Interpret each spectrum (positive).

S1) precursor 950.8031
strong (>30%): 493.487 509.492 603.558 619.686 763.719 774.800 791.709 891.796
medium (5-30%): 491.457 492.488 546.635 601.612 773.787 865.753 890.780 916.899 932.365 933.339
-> Mass differences fit C2H4O2 to 890.780. Best ion formula, uncertain: C57H108NO9+. This scan alone may not settle the call. (p = 0.76). Elutes at 68.7 min.

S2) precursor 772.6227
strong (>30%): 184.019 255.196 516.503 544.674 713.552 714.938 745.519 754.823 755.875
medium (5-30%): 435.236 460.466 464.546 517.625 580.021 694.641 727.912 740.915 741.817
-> Best ion formula, uncertain: C44H87NO7P+. Elutes at 68.9 min.

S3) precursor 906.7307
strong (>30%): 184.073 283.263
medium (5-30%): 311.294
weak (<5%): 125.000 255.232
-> Main product ions: 283.263 C18H35O2+, 184.073 C5H15NO4P+. Best ion formula, uncertain: C54H101NO7P+. (p = 0.60). Elutes at 69.0 min.

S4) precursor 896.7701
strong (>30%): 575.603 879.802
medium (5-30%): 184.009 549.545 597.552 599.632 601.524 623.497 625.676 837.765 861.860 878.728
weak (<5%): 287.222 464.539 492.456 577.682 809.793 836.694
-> Best ion formula, uncertain: C57H102NO6+. Elutes at 69.1 min.

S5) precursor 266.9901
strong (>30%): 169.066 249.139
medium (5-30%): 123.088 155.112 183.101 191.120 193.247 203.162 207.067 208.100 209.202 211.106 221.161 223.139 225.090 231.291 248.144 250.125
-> Likely inorganic or metal-containing ion. This scan alone may not settle the call. (p = 0.78). Elutes at 69.2 min.

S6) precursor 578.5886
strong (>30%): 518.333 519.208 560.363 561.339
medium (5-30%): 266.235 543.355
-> Best ion formula, uncertain: C38H76NO2+. Elutes at 69.3 min.

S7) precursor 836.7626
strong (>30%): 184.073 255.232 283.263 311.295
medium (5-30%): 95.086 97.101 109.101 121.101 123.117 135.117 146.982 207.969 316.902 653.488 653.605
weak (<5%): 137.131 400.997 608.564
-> Fragments with one fitting formula: 135.117 C10H15+, 121.101 C9H13+, 109.101 C8H13+, 97.101 C7H13+, 95.086 C7H11+. No formula scored well. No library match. Elutes at 69.7 min.

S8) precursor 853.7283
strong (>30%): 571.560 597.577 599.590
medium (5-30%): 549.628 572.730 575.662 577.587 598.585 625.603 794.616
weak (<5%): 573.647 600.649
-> Best ion formula, uncertain: C53H98NaO6+. This scan alone may not settle the call. Elutes at 70.0 min.

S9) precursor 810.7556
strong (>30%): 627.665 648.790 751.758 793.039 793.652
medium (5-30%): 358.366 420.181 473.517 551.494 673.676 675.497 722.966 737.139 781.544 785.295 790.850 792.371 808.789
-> Composition C50H100NO6+; not identified further. Elutes at 70.0 min.

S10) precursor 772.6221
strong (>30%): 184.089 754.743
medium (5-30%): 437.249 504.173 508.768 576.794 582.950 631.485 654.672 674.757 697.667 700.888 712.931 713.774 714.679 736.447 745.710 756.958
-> Tentatively the lipid PC 36:0 (C44H88NO8P, [M+H-H2O]+). Elutes at 70.1 min.

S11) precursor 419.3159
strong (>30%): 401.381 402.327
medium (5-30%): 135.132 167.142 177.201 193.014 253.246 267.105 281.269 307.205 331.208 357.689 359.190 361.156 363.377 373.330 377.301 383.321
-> Best ion formula, uncertain: C26H43O4+. Elutes at 70.1 min.

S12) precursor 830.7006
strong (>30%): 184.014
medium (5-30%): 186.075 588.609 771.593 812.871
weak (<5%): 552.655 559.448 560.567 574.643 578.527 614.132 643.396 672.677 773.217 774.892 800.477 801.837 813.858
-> Best ion formula, uncertain: C48H97NO7P+. (p = 0.59). Elutes at 70.3 min.

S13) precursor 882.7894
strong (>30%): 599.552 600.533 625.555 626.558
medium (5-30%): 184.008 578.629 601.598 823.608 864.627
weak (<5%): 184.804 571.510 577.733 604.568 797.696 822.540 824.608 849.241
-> Best ion formula, uncertain: C57H104NO5+. This scan alone may not settle the call. Elutes at 70.5 min.

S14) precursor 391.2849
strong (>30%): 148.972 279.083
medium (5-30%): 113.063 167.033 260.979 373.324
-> Best ion formula, uncertain: C24H39O4+. This scan alone may not settle the call. Some main peaks are unassigned, so the spectrum may be mixed. Elutes at 70.6 min.

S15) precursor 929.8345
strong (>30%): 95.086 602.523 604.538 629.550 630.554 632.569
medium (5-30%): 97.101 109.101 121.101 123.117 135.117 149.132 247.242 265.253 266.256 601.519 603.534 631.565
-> Composition C59H110NO6+; not identified further. Class: Glycerolipids. What was isolated is the M+1 isotope of that ion. (p = 0.92). Elutes at 70.8 min.

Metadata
Organism: Homo sapiens
MS platform: LTQ Orbitrap Velos
Treatment: mock infection
Strain: Calu-3
Time: 0 h
Material: cultured lung cells, lipid extract
Method: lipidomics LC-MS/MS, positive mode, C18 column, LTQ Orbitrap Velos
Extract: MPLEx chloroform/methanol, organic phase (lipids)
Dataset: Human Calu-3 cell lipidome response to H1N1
Keywords: omics, lipidomics, H7N9
Repository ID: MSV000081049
